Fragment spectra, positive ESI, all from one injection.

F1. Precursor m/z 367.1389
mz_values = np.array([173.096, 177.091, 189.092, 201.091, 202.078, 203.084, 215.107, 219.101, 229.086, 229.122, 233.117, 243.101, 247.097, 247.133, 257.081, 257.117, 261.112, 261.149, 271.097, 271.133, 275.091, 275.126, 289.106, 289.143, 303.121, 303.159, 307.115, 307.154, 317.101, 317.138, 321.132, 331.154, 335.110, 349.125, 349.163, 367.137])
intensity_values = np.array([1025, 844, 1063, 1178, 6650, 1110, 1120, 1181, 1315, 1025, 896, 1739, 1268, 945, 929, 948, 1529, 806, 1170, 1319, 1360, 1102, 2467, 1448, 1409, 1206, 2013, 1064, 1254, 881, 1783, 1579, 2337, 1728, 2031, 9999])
C18H23O8+; most likely C18H22O8 as [M+H]+. No structure assigned. Retention 323 s.

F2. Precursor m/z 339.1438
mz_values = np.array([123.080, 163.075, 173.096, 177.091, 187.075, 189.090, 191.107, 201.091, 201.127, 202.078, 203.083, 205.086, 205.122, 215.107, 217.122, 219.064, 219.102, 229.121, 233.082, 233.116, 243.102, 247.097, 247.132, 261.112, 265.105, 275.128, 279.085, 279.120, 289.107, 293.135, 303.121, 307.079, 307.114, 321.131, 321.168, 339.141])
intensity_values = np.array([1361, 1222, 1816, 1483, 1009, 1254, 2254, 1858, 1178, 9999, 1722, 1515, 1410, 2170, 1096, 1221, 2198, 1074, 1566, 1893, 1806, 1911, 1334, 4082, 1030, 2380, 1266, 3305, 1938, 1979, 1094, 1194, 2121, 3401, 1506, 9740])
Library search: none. No formula scored well. Neutral losses: CH2O2 + H2O to 275.128, C6H10O5 to 177.091. Retention 324 s.

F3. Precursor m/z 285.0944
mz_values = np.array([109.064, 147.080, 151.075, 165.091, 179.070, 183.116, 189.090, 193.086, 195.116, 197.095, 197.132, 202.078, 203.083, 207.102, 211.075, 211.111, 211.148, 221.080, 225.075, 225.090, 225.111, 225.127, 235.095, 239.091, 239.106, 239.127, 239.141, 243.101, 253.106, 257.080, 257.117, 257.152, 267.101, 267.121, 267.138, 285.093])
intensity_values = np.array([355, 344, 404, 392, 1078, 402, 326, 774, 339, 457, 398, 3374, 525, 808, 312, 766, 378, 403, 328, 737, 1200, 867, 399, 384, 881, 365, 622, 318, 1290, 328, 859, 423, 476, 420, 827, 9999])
Probably not a sample metabolite as such: calcium adduct ion, CaC11H21N2O2S+. Retention 325 s.

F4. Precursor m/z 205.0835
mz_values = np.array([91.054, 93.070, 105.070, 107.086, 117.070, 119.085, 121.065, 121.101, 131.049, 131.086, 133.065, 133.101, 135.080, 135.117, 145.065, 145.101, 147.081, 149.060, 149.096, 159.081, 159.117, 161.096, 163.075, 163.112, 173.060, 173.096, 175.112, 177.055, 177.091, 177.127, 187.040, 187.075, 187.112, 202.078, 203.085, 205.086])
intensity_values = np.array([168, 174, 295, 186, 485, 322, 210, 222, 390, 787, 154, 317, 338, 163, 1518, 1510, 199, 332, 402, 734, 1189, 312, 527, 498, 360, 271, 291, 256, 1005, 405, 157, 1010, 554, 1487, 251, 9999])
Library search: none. No formula scored well. By mass alone: 149.096 C10H13O+, 135.080 C9H11O+, 119.085 C9H11+. Retention 326 s.

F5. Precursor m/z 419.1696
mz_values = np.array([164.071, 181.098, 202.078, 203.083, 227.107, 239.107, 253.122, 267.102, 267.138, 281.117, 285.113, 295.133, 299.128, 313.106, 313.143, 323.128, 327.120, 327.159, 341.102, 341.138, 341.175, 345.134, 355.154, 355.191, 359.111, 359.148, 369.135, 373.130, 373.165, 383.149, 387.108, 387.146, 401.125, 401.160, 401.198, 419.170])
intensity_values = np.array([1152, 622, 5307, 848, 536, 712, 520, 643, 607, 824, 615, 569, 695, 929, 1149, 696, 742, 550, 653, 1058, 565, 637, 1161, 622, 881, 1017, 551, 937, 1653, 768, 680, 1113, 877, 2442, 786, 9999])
Fragment formulas: 401.160 C22H25O7+, 373.165 C21H25O6+. C22H27O8+; most likely C22H26O8 as [M+H]+. No structure assigned. Retention 326 s.

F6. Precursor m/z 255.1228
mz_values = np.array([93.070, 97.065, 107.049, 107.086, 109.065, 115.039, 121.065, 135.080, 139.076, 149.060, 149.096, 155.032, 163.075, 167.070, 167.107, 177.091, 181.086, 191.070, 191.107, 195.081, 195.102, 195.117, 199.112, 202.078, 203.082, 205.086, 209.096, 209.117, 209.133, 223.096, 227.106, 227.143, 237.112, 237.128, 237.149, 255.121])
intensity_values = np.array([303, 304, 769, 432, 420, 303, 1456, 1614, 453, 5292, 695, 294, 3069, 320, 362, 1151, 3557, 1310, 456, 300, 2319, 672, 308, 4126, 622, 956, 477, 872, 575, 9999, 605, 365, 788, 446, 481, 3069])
C13H19O5+; most likely C13H18O5 as [M+H]+. No structure assigned. Retention 326 s.

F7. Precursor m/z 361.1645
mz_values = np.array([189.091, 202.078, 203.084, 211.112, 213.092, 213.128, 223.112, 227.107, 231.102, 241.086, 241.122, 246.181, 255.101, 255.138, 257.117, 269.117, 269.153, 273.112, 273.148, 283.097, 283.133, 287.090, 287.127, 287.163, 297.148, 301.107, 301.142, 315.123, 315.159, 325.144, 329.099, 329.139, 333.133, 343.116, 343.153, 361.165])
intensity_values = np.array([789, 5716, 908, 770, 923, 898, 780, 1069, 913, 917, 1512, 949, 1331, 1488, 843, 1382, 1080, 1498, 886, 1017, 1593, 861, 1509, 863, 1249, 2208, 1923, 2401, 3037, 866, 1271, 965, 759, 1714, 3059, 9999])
Fragment formulas: 343.153 C20H23O5+, 315.159 C19H23O4+, 315.123 C18H19O5+, 301.107 C17H17O5+, 283.133 C18H19O3+, 241.122 C16H17O2+. C20H25O6+; most likely C20H24O6 as [M+H]+. No structure assigned. Retention 328 s.

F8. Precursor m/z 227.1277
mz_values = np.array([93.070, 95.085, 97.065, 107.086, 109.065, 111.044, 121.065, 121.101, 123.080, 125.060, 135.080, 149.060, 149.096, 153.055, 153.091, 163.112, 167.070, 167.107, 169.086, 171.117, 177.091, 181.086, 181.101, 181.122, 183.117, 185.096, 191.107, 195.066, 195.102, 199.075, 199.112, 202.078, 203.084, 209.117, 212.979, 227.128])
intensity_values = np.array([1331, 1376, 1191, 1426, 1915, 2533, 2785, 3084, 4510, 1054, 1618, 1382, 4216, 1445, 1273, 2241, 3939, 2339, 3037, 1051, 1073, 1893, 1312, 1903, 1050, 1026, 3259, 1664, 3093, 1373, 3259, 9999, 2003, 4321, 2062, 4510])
Fragments: 209.117 C12H17O3+, 191.107 C12H15O2+, 167.070 C9H11O3+, 149.096 C10H13O+. C12H19O4+; most likely C12H18O4 as [M+H]+. No structure assigned. Retention 328 s.

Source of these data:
Listed for the study as a whole: Synechococcus, environmental samples
MS platform: Orbitrap Exploris 480
Material: DOM extract with low algal extract (5 ug)
Method: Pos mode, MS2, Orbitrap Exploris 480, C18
Data set: DOM Interlab Ring Trial LCMS - Lab 26
